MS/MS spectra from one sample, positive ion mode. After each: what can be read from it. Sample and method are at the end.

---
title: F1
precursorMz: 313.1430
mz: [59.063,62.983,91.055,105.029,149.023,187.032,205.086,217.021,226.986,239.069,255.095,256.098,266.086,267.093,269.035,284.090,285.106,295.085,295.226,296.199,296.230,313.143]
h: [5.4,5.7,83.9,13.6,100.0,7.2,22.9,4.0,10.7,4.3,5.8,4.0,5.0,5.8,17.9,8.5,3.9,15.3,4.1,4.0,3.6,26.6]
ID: Tentative formulas, best first: C19H21O4+ (35% of fragment height). Small ions: 91.055 C7H7+. Often a marker: 91.055 (benzyl or tropylium); isomers are possible. Retention 15.9 min.

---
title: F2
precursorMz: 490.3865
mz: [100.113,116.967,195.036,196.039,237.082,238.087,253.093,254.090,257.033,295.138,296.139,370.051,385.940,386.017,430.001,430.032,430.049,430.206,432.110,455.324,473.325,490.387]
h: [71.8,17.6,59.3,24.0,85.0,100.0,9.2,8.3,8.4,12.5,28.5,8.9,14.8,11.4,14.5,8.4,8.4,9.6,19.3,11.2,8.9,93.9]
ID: Small ions: 100.113 C6H14N+. Retention 16.9 min.

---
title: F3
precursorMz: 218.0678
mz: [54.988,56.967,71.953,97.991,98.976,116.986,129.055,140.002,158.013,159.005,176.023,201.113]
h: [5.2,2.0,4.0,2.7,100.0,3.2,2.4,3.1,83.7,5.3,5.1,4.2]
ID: Likely calcium adduct ion: CaC5H17NO4Na+. Retention 17.3 min.

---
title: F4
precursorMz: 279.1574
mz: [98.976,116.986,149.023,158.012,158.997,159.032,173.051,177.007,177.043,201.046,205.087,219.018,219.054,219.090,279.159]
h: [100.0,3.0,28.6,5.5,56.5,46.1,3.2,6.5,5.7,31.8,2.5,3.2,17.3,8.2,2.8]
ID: Likely calcium adduct ion: CaC10H27N2O4+. Retention 17.3 min.

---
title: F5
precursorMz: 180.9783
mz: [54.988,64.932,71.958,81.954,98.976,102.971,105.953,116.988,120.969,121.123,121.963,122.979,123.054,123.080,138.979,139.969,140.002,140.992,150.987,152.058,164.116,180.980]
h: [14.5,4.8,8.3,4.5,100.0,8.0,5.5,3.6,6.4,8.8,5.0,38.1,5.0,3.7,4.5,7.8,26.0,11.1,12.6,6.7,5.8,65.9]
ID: Reads as inorganic or metal-containing ion. Retention 17.7 min.

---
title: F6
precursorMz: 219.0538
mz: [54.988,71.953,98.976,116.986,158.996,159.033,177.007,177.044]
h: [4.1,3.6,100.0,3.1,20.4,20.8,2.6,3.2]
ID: Reads as metal adduct ion. Retention 17.8 min.

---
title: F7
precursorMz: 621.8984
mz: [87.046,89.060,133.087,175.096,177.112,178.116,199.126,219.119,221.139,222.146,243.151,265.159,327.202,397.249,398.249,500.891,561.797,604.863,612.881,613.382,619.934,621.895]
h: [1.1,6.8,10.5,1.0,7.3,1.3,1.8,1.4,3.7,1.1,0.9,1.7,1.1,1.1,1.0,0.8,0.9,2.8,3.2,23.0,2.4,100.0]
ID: Small ions: 133.087 C6H13O3+, 89.060 C4H9O2+. Often a marker: 133.087 (polyethylene glycol unit), 89.060 (polyethylene glycol unit); isomers are possible. Retention 17.9 min.

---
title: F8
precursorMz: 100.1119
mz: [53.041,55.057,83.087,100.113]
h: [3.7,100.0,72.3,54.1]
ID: Best ion formula, uncertain: C6H14N+. This scan alone may not settle the call. Retention 18.0 min.

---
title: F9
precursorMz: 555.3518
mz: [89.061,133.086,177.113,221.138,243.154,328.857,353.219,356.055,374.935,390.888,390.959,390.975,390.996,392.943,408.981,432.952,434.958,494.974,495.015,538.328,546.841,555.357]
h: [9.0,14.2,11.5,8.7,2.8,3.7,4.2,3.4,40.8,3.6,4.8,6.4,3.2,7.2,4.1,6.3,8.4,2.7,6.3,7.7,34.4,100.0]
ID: Losses from the precursor: NH3 to 538.328. Small ions: 89.061 C4H9O2+. Often a marker: 89.061 (polyethylene glycol unit); isomers are possible. Retention 18.0 min.

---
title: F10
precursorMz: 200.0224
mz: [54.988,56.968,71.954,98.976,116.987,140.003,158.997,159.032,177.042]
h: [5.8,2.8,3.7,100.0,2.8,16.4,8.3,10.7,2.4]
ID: Likely calcium adduct ion: CaC6H10NO4+. Retention 18.1 min.

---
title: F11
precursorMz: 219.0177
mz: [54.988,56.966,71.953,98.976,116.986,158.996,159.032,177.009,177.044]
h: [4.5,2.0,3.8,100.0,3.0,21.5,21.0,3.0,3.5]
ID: Reads as metal adduct ion. Retention 18.3 min.

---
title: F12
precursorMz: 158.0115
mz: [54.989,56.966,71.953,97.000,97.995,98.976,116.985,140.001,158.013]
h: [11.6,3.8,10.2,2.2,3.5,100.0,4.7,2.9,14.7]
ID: Reads as inorganic or metal-containing ion. Retention 18.6 min.

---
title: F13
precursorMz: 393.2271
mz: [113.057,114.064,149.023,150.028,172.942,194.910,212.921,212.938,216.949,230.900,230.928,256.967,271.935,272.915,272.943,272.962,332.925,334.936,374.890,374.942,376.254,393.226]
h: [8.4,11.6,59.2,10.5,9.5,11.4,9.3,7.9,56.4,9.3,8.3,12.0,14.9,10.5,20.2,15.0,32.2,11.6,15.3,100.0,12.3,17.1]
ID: Best ion formula, uncertain: C22H33O6+. Much of the strong signal is not assigned to this ion. Retention 18.6 min.

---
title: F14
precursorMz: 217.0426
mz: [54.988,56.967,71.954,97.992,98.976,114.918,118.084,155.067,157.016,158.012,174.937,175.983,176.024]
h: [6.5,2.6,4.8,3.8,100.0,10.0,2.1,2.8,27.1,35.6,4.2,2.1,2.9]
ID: Likely iron adduct ion: FeC10H13N2+. Retention 18.7 min.

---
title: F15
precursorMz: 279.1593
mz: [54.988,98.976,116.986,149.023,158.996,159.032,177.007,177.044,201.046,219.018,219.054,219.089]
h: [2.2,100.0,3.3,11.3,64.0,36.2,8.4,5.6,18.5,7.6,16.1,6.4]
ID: Likely calcium adduct ion: CaC10H27N2O4+. Retention 18.8 min.

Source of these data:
Sample origin: Homo sapiens
Material: cultured liver cells
Method: positive mode QTOF
Strain: Huh-7
Study: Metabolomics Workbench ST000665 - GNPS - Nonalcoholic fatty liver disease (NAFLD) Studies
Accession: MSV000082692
